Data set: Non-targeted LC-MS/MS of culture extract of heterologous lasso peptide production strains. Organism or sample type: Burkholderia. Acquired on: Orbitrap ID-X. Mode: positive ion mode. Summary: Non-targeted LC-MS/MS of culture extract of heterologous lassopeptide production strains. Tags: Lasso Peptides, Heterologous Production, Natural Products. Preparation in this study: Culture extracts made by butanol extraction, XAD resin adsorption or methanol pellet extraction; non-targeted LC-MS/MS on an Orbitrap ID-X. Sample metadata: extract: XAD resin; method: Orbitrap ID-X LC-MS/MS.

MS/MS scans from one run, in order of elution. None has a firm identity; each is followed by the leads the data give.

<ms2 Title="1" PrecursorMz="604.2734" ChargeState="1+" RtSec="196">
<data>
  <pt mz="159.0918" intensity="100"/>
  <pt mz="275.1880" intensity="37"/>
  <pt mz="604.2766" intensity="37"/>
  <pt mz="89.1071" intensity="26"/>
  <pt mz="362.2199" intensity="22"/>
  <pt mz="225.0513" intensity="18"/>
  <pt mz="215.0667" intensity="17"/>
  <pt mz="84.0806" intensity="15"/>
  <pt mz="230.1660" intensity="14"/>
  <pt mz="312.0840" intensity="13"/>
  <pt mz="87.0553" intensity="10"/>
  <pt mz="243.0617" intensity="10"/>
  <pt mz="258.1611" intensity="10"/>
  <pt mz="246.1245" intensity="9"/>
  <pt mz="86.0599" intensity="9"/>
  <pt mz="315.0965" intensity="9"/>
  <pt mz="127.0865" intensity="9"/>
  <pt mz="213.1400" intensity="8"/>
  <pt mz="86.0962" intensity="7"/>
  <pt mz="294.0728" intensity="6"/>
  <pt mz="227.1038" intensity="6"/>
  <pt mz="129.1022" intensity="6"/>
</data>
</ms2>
Ion formula probably C27H38N7O9+. Confidence 0.56.
Annotated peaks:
  m/z 604.2766 precursor
  m/z 362.2199 C18H28N5O3+
  m/z 275.1880 C17H25NO2+•
  m/z 258.1611 C15H20N3O+
  m/z 246.1245 C13H16N3O2+
  m/z 230.1660 C14H20N3+
  m/z 159.0918 C10H11N2+
  m/z 129.1022 C6H13N2O+
  m/z 127.0865 C6H11N2O+
  m/z 89.1071 C4H13N2+
  m/z 87.0553 C3H7N2O+
  m/z 86.0962 C5H12N+
  m/z 86.0599 C4H8NO+
  m/z 84.0806 C5H10N+

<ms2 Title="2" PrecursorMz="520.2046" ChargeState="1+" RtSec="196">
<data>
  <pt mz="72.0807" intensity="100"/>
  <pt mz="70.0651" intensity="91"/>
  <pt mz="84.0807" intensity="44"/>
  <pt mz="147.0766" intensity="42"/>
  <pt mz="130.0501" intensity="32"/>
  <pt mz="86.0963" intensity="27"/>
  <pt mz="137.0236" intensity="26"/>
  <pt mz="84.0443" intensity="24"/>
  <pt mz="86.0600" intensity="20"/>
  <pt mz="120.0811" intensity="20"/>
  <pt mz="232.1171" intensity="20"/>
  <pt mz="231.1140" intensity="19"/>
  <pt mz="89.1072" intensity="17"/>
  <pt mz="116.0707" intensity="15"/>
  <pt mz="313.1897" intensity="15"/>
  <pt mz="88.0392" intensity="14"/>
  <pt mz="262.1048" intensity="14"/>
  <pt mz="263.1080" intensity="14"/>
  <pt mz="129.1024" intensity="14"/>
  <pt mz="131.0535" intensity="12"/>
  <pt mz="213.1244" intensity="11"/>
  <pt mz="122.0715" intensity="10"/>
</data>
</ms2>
Low-mass fragments fit 147.0766 C5H11N2O3+, 130.0501 C5H8NO3+, 129.1024 C6H13N2O+, 122.0715 C6H8N3+, 120.0811 C8H10N+, 116.0707 C5H10NO2+, 89.1072 C4H13N2+, 88.0392 C3H6NO2+, 86.0963 C5H12N+, 86.0600 C4H8NO+, 84.0807 C5H10N+, 84.0443 C4H6NO+, 72.0807 C4H10N+, 70.0651 C4H8N+. Tentative formulas, best first: C23H30N5O9+, score 0.10. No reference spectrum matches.

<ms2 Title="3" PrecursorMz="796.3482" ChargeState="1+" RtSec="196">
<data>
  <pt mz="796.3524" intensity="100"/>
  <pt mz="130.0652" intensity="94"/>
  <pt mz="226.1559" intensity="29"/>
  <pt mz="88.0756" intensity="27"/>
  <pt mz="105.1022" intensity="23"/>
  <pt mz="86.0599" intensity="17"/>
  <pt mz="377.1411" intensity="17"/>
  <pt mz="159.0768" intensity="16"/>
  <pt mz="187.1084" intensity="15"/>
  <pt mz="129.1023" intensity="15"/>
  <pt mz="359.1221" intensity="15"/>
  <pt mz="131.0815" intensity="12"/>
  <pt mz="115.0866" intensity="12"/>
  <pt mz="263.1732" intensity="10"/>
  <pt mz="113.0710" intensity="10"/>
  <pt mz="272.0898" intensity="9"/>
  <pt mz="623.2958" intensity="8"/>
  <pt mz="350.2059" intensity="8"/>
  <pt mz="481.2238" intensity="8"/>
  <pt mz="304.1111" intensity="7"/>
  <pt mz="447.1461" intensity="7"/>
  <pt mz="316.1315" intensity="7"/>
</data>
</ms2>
Low-mass fragments fit 159.0768 C6H11N2O3+, 131.0815 C5H11N2O2+, 130.0652 C9H8N+, 129.1023 C6H13N2O+, 115.0866 C5H11N2O+, 113.0710 C5H9N2O+, 105.1022 C4H13N2O+, 88.0756 C4H10NO+, 86.0599 C4H8NO+. Formula: undetermined. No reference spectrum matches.

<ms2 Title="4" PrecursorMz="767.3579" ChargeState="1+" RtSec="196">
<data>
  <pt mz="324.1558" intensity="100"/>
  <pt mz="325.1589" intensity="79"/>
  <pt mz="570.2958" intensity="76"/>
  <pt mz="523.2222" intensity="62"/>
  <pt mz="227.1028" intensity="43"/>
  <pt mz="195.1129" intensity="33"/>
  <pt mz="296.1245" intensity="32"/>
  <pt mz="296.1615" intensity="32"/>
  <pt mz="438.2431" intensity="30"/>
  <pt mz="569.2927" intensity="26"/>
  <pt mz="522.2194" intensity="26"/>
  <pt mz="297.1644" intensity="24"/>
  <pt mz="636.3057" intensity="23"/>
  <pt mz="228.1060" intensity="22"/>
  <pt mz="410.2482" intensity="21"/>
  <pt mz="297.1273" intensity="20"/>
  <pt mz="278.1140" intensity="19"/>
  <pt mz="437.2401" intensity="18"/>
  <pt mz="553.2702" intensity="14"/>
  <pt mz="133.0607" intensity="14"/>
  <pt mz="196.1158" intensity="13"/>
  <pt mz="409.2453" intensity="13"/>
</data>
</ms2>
Likely formula C33H50N8O13 ([M+H]+, ion C33H51N8O13+). A better scan would help confirm this. Confidence 0.86.
Annotated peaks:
  m/z 636.3057 C24H44N8O12+•
  m/z 227.1028 C10H15N2O4+
  m/z 195.1129 C10H15N2O2+
  m/z 133.0607 C4H9N2O3+

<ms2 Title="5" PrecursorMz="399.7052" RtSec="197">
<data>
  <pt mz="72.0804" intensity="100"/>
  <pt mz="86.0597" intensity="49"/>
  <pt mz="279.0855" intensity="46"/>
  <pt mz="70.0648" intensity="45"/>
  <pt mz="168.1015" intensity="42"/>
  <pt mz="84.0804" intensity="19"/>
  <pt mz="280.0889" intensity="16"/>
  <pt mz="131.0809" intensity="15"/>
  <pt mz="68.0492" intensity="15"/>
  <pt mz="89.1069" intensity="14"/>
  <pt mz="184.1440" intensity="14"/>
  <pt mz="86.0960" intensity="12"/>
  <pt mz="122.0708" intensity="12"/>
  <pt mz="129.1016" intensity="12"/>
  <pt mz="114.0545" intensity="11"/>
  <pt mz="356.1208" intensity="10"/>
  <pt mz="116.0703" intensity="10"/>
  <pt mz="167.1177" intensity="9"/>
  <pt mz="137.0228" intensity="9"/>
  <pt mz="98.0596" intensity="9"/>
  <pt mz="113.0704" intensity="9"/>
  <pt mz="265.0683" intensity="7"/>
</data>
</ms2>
Low-mass fragments fit 131.0809 C5H11N2O2+, 122.0708 C6H8N3+, 116.0703 C5H10NO2+, 114.0545 C5H8NO2+, 113.0704 C5H9N2O+, 89.1069 C4H13N2+, 86.0960 C5H12N+, 86.0597 C4H8NO+, 84.0804 C5H10N+, 72.0804 C4H10N+, 70.0648 C4H8N+, 68.0492 C4H6N+. Formula: undetermined. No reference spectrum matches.

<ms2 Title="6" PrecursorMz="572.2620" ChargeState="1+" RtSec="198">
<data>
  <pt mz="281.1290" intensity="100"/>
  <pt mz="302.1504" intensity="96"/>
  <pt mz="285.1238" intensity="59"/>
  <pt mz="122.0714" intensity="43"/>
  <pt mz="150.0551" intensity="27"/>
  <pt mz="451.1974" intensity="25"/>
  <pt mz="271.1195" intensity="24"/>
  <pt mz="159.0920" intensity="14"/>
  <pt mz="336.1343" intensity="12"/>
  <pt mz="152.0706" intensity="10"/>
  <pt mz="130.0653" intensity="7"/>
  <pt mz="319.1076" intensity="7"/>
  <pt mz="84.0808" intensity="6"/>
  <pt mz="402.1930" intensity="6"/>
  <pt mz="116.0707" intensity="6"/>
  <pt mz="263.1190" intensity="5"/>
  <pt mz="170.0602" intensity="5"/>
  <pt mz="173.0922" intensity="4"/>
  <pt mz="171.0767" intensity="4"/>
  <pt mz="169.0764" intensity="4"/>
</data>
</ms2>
Low-mass fragments fit 159.0920 C10H11N2+, 152.0706 C8H10NO2+, 130.0653 C9H8N+, 122.0714 C6H8N3+, 116.0707 C5H10NO2+, 84.0808 C5H10N+. Tentative formulas, best first: C29H38N3O9+, score 0.12. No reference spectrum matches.

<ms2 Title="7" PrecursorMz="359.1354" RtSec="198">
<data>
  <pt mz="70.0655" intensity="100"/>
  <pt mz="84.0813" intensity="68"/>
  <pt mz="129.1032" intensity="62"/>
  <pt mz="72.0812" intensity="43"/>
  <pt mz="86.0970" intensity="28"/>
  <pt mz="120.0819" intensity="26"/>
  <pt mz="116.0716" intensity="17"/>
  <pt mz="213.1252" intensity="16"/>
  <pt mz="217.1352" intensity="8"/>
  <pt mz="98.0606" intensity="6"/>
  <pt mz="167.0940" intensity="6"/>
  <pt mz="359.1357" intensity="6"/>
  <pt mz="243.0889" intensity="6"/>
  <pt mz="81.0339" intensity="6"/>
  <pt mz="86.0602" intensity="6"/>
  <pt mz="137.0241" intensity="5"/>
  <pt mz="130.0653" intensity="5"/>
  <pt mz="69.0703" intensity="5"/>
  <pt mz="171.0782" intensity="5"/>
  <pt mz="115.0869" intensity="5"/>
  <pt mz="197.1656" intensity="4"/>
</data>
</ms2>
Tentatively Riboflavin, Cc1cc2nc3c(=O)[nH]c(=O)nc-3n(CC(O)C(O)C(O)CO)c2cc1C (C17H20N4O6, [M+H-H2O]+). Another ion of the same compound would help confirm this. Confidence 0.55.
Annotated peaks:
  m/z 359.1357 precursor
  m/z 213.1252 C13H15N3+•
  m/z 137.0241 C7H5O3+
  m/z 130.0653 C9H8N+
  m/z 129.1032 C6H13N2O+
  m/z 116.0716 C5H10NO2+
  m/z 115.0869 C5H11N2O+
  m/z 98.0606 C5H8NO+
  m/z 86.0970 C5H12N+
  m/z 86.0602 C4H8NO+
  m/z 84.0813 C5H10N+
  m/z 81.0339 C5H5O+
  m/z 72.0812 C4H10N+
  m/z 70.0655 C4H8N+
  m/z 69.0703 C5H9+

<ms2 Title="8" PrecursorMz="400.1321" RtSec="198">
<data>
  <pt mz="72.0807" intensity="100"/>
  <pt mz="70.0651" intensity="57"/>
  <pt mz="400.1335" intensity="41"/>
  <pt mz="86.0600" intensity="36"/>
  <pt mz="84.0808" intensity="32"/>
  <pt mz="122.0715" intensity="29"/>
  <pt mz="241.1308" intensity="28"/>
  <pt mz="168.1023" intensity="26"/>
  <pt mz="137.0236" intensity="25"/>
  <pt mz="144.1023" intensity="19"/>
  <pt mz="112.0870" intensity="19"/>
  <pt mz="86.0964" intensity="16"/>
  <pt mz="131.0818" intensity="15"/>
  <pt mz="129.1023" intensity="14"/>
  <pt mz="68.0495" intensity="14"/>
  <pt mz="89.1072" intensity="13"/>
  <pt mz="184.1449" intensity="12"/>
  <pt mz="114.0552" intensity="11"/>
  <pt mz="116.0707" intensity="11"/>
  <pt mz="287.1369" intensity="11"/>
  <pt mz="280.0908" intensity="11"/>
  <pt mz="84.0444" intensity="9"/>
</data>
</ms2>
Low-mass fragments fit 168.1023 C9H14NO2+, 144.1023 C7H14NO2+, 131.0818 C5H11N2O2+, 129.1023 C6H13N2O+, 122.0715 C6H8N3+, 116.0707 C5H10NO2+, 114.0552 C5H8NO2+, 112.0870 C5H10N3+, 89.1072 C4H13N2+, 86.0964 C5H12N+, 86.0600 C4H8NO+, 84.0808 C5H10N+, 84.0444 C4H6NO+, 72.0807 C4H10N+, 70.0651 C4H8N+, 68.0495 C4H6N+. Formula: undetermined. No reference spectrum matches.

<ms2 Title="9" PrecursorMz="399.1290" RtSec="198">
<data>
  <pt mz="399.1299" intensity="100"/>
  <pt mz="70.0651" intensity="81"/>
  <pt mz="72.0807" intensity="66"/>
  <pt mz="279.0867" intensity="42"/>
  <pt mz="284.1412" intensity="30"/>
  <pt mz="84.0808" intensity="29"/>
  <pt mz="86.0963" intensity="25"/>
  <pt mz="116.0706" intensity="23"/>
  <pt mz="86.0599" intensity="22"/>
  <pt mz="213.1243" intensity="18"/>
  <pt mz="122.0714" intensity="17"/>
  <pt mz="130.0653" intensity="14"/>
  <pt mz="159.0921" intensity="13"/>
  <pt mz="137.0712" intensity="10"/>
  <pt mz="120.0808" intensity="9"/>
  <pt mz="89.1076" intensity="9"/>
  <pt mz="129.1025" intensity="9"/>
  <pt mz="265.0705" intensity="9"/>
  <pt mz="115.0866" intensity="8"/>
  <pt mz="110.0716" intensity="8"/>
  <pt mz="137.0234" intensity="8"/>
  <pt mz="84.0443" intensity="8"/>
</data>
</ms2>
[M+Na]+ of C17H20N4O6, probably Riboflavin, Cc1cc2nc3c(=O)[nH]c(=O)nc-3n(CC(O)C(O)C(O)CO)c2cc1C. Likely class: Pteridines and derivatives. Another ion of the same compound would help confirm this. Confidence 0.89.
Annotated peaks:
  m/z 399.1299 precursor
  m/z 159.0921 C10H11N2+
  m/z 137.0712 C7H9N2O+
  m/z 137.0234 C7H5O3+
  m/z 130.0653 C9H8N+
  m/z 129.1025 C6H13N2O+
  m/z 122.0714 C6H8N3+
  m/z 120.0808 C8H10N+
  m/z 116.0706 C5H10NO2+
  m/z 115.0866 C5H11N2O+
  m/z 110.0716 C5H8N3+
  m/z 89.1076 C4H13N2+
  m/z 86.0963 C5H12N+
  m/z 86.0599 C4H8NO+
  m/z 84.0808 C5H10N+
  m/z 84.0443 C4H6NO+
  m/z 72.0807 C4H10N+
  m/z 70.0651 C4H8N+

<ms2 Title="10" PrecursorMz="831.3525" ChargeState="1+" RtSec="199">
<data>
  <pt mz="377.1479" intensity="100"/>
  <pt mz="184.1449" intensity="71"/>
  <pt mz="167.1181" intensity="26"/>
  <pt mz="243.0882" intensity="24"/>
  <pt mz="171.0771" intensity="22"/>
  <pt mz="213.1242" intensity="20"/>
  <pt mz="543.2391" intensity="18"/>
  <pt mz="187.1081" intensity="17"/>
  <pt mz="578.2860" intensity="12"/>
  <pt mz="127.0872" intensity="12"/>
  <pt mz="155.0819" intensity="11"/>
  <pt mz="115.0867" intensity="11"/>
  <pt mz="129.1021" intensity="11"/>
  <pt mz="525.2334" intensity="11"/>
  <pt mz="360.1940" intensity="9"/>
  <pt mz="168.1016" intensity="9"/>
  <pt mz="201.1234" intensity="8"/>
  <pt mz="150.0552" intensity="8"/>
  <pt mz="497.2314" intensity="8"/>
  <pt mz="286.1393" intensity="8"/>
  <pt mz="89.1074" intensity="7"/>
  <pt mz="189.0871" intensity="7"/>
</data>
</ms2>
Low-mass fragments fit 167.1181 C9H15N2O+, 155.0819 C7H11N2O2+, 129.1021 C6H13N2O+, 127.0872 C6H11N2O+, 115.0867 C5H11N2O+, 89.1074 C4H13N2+. Formula: undetermined. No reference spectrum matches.

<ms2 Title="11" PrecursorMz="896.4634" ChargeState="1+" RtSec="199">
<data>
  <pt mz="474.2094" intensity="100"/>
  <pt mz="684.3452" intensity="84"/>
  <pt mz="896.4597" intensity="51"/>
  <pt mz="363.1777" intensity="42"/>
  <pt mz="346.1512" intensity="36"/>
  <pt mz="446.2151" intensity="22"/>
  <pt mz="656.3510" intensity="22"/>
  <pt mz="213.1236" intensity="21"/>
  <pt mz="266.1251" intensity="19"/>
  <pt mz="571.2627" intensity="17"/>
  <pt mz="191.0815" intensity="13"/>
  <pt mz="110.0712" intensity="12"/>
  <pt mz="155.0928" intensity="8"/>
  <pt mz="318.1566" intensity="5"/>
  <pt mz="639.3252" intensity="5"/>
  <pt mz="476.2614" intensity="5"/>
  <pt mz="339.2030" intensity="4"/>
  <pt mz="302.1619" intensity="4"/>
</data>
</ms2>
Low-mass fragments fit 155.0928 C6H11N4O+, 110.0712 C5H8N3+. Formula: undetermined. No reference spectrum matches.

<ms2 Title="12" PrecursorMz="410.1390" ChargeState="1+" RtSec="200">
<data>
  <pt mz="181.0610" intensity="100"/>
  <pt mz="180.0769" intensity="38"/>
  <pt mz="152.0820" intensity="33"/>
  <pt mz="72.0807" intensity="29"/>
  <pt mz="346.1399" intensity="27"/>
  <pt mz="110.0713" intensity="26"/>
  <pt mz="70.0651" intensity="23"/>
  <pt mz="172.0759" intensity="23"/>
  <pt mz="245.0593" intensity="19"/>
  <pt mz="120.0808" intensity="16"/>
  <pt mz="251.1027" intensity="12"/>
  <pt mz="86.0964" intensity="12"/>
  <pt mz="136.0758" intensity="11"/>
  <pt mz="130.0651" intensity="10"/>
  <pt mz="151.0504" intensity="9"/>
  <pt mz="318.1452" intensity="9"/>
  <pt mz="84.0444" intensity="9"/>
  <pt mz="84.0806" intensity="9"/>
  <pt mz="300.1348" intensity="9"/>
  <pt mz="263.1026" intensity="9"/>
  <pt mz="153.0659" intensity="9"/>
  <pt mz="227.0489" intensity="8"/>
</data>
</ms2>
Ion formula probably C18H24N3O6S+. Confidence 0.56.
Annotated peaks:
  m/z 346.1399 C17H20N3O5+ (CH4OS lost)
  m/z 318.1452 C16H20N3O4+ (C2H4O2S lost)
  m/z 300.1348 C16H18N3O3+
  m/z 263.1026 C13H15N2O4+
  m/z 251.1027 C12H15N2O4+
  m/z 181.0610 C8H9N2O3+
  m/z 180.0769 C8H10N3O2+
  m/z 172.0759 C11H10NO+
  m/z 153.0659 C7H9N2O2+
  m/z 152.0820 C7H10N3O+
  m/z 151.0504 C7H7N2O2+
  m/z 136.0758 C8H10NO+
  m/z 130.0651 C9H8N+
  m/z 120.0808 C8H10N+
  m/z 110.0713 C5H8N3+
  m/z 86.0964 C5H12N+
  m/z 84.0806 C5H10N+
  m/z 84.0444 C4H6NO+
  m/z 72.0807 C4H10N+
  m/z 70.0651 C4H8N+

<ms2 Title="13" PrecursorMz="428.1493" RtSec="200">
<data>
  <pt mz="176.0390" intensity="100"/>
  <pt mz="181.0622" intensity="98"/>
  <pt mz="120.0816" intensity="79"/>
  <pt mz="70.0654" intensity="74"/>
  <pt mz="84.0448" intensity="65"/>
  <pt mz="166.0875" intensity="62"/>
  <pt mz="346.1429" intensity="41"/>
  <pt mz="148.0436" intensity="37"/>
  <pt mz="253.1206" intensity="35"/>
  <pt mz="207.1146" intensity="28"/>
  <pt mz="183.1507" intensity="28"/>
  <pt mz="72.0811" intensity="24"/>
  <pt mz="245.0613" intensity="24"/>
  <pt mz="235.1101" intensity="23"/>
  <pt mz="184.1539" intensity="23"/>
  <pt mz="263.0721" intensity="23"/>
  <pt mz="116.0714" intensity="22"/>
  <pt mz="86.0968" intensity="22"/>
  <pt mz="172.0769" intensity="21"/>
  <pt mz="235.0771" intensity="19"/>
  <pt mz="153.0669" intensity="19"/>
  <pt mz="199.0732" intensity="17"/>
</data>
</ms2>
Low-mass fragments fit 120.0816 C8H10N+, 116.0714 C5H10NO2+, 86.0968 C5H12N+, 84.0448 C4H6NO+, 72.0811 C4H10N+, 70.0654 C4H8N+. Formula: undetermined. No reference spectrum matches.

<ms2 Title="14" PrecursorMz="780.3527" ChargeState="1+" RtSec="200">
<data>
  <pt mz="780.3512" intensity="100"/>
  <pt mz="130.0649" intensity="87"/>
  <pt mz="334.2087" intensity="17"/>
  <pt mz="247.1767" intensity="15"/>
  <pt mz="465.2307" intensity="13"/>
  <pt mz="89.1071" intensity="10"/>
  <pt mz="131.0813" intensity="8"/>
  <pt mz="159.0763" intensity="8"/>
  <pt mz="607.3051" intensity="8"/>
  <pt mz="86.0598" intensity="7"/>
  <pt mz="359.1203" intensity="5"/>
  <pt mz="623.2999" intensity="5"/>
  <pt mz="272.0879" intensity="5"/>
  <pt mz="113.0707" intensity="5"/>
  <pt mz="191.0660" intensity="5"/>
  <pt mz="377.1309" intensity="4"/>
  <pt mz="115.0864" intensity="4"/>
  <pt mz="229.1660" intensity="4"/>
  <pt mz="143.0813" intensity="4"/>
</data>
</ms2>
Low-mass fragments fit 159.0763 C6H11N2O3+, 131.0813 C5H11N2O2+, 130.0649 C9H8N+, 113.0707 C5H9N2O+, 89.1071 C4H13N2+, 86.0598 C4H8NO+. Formula: undetermined. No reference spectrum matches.

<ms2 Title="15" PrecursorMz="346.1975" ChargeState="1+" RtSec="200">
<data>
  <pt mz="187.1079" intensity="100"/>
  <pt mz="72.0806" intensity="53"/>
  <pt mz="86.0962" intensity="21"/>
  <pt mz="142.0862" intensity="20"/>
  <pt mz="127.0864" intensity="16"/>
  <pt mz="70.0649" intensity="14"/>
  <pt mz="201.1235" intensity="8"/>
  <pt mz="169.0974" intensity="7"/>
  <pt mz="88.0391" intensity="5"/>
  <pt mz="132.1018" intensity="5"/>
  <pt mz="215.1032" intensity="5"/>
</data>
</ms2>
Tentatively Asp-Val-Leu, CC(C)CC(NC(=O)C(NC(=O)C(N)CC(=O)O)C(C)C)C(=O)O or a related isomer (C15H27N3O6, [M+H]+). Likely class: Polypeptides. Confidence 0.51.
Structure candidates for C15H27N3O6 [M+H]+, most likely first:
  29% Asp-Val-Leu, CC(C)CC(NC(=O)C(NC(=O)C(N)CC(=O)O)C(C)C)C(=O)O
  12% Asp-Val-Ile, CCC(C)C(NC(=O)C(NC(=O)C(N)CC(=O)O)C(C)C)C(=O)O
  59% other
Annotated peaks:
  m/z 215.1032 C9H15N2O4+
  m/z 201.1235 C9H17N2O3+
  m/z 187.1079 C8H15N2O3+
  m/z 169.0974 C8H13N2O2+
  m/z 142.0862 C7H12NO2+
  m/z 132.1018 C6H14NO2+
  m/z 127.0864 C6H11N2O+
  m/z 88.0391 C3H6NO2+
  m/z 86.0962 C5H12N+
  m/z 72.0806 C4H10N+
  m/z 70.0649 C4H8N+
